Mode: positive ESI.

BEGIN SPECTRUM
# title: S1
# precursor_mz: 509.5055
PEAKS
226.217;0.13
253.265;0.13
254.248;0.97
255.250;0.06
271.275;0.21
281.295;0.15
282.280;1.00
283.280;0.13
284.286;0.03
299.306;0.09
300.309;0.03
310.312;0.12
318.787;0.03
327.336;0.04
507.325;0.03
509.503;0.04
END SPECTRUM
[M+H]+ of C32H64N2O2; a weak lead is N-[2-(tetradecanoylamino)ethyl]hexadecanamide, CCCCCCCCCCCCCCCC(=O)NCCNC(=O)CCCCCCCCCCCCC or something close to it. Likely class: Fatty Acyls. Eluted at 10.7 min.
Ranked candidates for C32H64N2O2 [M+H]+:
  N-[2-(tetradecanoylamino)ethyl]hexadecanamide, CCCCCCCCCCCCCCCC(=O)NCCNC(=O)CCCCCCCCCCCCC, p=50%
  something else, p=50%
Peaks:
  226.217 C14H28NO+
  254.248 C16H32NO+
  271.275 C16H35N2O+
  281.295 C18H37N2+
  282.280 C18H36NO+
  299.306 C18H39N2O+
  327.336 C20H43N2O+ (C12H22O lost)
  509.503 precursor

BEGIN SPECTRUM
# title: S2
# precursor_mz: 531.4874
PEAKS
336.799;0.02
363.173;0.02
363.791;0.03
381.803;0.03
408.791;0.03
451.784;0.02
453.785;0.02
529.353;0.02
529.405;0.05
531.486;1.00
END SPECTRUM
The ion is C32H64N2NaO2+. This ion alone may not settle the call. Eluted at 10.7 min.

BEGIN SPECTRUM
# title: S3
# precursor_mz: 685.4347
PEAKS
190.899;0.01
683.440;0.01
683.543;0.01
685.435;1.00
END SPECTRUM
The ion is C42H63NaO4P+. This ion alone may not settle the call. Eluted at 11.3 min.

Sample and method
Organism or sample type: Acinonyx jubatus
Instrument: maXis
Extract: 50% methanol
Method: C18 UHPLC, maXis Q-TOF, positive mode
Treatment: beef-only diet
Material: feces
Title: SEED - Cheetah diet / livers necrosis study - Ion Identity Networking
Tags: cheetah, liver, diet, food, fecal
Repository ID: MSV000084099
